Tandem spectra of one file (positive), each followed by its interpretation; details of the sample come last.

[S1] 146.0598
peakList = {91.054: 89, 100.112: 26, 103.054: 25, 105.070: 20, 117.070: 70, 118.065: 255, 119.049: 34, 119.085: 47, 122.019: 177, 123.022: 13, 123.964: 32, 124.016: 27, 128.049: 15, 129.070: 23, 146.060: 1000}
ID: Composition C9H8NO+; not identified further. Elutes at 2.1 min.

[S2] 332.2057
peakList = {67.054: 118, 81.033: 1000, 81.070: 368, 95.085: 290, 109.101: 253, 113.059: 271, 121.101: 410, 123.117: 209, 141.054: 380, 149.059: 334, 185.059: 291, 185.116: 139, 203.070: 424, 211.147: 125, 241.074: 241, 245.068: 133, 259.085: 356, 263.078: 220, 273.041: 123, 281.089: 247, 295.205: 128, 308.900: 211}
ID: Tentative composition C16H30NO6+. Elutes at 1.9 min.
Peak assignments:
67.054 = C5H7+
81.033 = C5H5O+
81.070 = C6H9+
95.085 = C7H11+
109.101 = C8H13+
113.059 = C6H9O2+
123.117 = C9H15+
141.054 = C7H9O3+
149.059 = C9H9O2+
185.116 = C10H17O3+

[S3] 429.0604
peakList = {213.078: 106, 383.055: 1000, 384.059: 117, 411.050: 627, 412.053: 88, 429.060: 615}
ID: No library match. Candidate ion formulas, none certain: C18H19Cl2N2O6+ (83% of fragment height). If right, neutral C18H18Cl2N2O6, [M+H]+. If C18H19Cl2N2O6+: peaks explained: 411.050 C18H17Cl2N2O5+, 383.055 C17H17Cl2N2O4+, 213.078 C10H14ClN2O+. Precursor loses H2O to 411.050, CH2O2 to 383.055. Elutes at 2.2 min.

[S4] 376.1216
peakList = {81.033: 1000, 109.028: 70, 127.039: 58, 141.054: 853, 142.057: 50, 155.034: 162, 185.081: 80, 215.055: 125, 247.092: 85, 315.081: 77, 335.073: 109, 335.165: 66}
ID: Ion C15H22NO10+, likely [M+NH4]+ of C15H18O10; structure open. Elutes at 1.9 min.
Peak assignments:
81.033 = C5H5O+
109.028 = C6H5O2+
127.039 = C6H7O3+
141.054 = C7H9O3+
155.034 = C7H7O4+
185.081 = C9H13O4+
215.055 = C9H11O6+

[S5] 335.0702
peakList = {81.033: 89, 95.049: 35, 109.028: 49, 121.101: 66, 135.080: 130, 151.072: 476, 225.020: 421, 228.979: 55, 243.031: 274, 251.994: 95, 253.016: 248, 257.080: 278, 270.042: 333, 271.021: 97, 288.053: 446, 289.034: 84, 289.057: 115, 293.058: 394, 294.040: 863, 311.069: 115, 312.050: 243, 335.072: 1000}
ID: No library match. Formula: undetermined. Small ions: 135.080 C9H11O+, 109.028 C6H5O2+, 81.033 C5H5O+. Elutes at 2.0 min.

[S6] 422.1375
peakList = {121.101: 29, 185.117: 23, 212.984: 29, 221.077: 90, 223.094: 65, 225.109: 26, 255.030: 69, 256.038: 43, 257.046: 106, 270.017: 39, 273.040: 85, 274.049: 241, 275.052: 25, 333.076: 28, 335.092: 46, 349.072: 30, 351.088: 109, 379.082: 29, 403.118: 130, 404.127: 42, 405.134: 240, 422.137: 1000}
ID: Probably not a sample metabolite as such: iron adduct ion, FeC17H33NO5Cl+. Elutes at 1.8 min.

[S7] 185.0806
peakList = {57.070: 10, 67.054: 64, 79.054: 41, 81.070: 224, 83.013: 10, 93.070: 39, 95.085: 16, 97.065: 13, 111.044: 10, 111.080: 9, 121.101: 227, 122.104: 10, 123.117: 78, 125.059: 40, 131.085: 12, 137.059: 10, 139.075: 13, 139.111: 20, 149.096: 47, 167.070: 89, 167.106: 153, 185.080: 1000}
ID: Ion C9H13O4+, likely [M+H]+ of C9H12O4; structure open. Elutes at 2.0 min.

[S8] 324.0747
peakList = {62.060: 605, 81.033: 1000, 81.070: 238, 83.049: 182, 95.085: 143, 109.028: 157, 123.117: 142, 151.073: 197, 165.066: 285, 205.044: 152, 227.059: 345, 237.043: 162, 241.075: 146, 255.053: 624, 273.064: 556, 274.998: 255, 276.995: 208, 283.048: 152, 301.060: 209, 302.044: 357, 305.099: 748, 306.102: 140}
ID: Tentative composition C11H18NO8S+. This spectrum alone may not be enough to confirm it. Elutes at 2.1 min.
Peak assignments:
81.033 = C5H5O+
81.070 = C6H9+
83.049 = C5H7O+
95.085 = C7H11+
109.028 = C6H5O2+
123.117 = C9H15+
227.059 = C7H15O6S+ loss of C4H3NO2
255.053 = C8H15O7S+ loss of C3H3NO
283.048 = C9H15O8S+ loss of C2H3N

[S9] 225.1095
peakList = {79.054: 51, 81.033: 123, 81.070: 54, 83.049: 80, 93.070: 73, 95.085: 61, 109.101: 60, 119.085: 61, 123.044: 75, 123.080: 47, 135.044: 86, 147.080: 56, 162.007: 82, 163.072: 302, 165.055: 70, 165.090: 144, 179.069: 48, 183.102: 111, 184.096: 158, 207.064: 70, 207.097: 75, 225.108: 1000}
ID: Tentative composition C10H18NaO4+. Another ion of the same compound would help confirm this. Elutes at 2.2 min.
Peak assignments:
79.054 = C6H7+
81.033 = C5H5O+
81.070 = C6H9+
83.049 = C5H7O+
93.070 = C7H9+
95.085 = C7H11+
109.101 = C8H13+
119.085 = C9H11+
123.044 = C7H7O2+
123.080 = C8H11O+
147.080 = C10H11O+ loss of H7NaO3
163.072 = C8H12NaO2+ loss of C2H6O2
165.090 = C10H13O2+ loss of H5NaO2
183.102 = C10H15O3+ loss of H3NaO
225.108 = precursor

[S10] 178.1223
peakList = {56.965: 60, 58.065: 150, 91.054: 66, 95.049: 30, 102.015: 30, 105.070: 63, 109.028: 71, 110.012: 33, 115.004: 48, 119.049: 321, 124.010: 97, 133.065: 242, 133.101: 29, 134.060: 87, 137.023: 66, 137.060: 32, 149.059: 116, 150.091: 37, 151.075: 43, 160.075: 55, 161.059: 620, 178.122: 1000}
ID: Composition C11H16NO+; not identified further. Elutes at 2.1 min.

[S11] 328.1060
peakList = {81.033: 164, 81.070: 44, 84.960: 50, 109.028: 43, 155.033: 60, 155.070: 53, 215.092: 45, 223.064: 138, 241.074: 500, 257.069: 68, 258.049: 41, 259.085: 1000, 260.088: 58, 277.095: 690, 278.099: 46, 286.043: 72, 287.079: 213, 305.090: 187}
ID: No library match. Formula: undetermined. Small ions: 155.070 C8H11O3+, 155.033 C7H7O4+, 81.033 C5H5O+. Elutes at 1.9 min.

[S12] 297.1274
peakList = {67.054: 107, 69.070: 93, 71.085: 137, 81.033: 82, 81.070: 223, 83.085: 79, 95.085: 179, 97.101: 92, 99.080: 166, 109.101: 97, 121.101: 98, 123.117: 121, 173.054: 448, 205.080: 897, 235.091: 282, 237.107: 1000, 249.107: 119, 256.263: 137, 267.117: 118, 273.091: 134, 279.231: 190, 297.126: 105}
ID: Tentative composition C9H18N6NaO4+. Elutes at 2.0 min.
Chance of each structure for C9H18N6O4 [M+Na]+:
COCNc1nc(NCOC)nc(N(CO)CO)n1 0.08
COCN(COC)c1nc(N)nc(N(CO)CO)n1 0.07
COCN(CO)c1nc(N)nc(N(CO)COC)n1 (in silico) 0.07
other 0.78
Peak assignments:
67.054 = C5H7+
69.070 = C5H9+
71.085 = C5H11+
81.033 = C5H5O+
205.080 = C6H10N6NaO+ loss of C3H8O3
235.091 = C7H12N6NaO2+ loss of C2H6O2
237.107 = C7H14N6NaO2+ loss of C2H4O2
249.107 = C8H14N6NaO2+ loss of CH4O2
267.117 = C8H16N6NaO3+ loss of CH2O
297.126 = precursor

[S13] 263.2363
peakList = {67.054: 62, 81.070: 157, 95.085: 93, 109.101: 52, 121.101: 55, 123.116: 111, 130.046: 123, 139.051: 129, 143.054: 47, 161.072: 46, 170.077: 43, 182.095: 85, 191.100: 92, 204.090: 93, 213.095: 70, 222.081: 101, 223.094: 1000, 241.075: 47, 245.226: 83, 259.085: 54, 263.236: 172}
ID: Composition C18H31O+; not identified further. A better scan would help confirm this. Much of the strong signal is not assigned to this ion. Elutes at 1.8 min.

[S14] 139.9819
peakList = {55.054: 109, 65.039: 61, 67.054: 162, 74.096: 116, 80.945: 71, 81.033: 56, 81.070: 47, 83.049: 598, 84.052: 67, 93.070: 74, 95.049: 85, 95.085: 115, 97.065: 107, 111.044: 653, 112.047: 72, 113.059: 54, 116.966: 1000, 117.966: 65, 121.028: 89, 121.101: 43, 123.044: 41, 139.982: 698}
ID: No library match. Formula: undetermined. Elutes at 2.1 min.

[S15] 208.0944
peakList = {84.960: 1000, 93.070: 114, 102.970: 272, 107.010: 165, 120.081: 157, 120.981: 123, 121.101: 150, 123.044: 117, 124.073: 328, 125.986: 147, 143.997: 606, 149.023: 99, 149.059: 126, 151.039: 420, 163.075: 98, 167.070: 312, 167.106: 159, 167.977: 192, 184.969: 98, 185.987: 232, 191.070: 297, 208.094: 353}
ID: Tentative composition C9H15NNaO3+. This spectrum alone may not be enough to confirm it. Elutes at 2.1 min.

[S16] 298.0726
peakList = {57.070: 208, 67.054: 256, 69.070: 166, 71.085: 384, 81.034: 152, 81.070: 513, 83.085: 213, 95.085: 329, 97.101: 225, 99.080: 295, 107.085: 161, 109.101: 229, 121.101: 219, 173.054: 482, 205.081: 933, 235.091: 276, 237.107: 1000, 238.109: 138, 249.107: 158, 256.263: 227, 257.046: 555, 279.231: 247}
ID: Tentative composition C13H16NO5S+. A better scan would help confirm this. Elutes at 1.9 min.

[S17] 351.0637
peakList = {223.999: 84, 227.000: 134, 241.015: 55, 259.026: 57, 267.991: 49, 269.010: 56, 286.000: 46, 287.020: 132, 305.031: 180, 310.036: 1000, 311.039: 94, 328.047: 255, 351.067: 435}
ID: Probably not a sample metabolite as such: iron adduct ion, FeC14H19N2O5+. Elutes at 1.8 min.

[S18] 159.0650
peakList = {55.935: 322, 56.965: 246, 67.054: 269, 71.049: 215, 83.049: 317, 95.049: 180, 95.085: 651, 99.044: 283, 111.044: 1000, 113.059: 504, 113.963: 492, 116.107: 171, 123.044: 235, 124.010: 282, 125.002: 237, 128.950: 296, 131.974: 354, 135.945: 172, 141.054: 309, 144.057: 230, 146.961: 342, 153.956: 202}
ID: Ion C7H11O4+, likely [M+H]+ of C7H10O4; structure open. Elutes at 1.9 min.

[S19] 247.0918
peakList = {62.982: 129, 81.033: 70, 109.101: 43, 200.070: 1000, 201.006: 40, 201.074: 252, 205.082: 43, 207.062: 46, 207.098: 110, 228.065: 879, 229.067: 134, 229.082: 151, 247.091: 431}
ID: Tentative composition C9H15N2O6+. This spectrum alone may not be enough to confirm it. Much of the strong signal is not assigned to this ion. Elutes at 2.1 min.

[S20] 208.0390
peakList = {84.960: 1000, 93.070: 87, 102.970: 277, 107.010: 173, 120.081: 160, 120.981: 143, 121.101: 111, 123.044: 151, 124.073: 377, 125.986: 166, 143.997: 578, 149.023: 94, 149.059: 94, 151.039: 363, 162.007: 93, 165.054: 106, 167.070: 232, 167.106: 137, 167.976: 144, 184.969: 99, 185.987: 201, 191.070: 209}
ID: Reads as inorganic or metal-containing ion. A better scan would help confirm this. Elutes at 2.1 min.

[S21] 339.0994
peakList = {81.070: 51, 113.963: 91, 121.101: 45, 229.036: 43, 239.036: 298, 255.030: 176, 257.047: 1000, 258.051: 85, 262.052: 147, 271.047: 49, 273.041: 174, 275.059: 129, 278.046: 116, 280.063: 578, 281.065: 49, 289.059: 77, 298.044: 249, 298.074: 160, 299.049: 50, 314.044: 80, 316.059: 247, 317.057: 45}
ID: Probably not a sample metabolite as such: iron adduct ion, FeC14H23N2O4+. Elutes at 1.8 min.

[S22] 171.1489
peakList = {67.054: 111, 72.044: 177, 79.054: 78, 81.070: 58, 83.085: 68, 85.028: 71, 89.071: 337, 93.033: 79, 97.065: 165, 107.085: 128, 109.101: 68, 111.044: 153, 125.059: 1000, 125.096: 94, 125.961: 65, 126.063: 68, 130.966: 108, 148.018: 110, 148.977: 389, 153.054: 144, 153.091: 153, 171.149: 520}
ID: Composition C9H19N2O+; not identified further. A better scan would help confirm this. Much of the strong signal is not assigned to this ion. Elutes at 2.1 min.

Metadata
Species: Alternaria
Acquired on: Q Exactive
Material: fungal culture extract
Extract: ethyl acetate
Time: 3 weeks
Method: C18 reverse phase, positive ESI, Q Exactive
Study: Chemical and Genetic Fungal Diversity
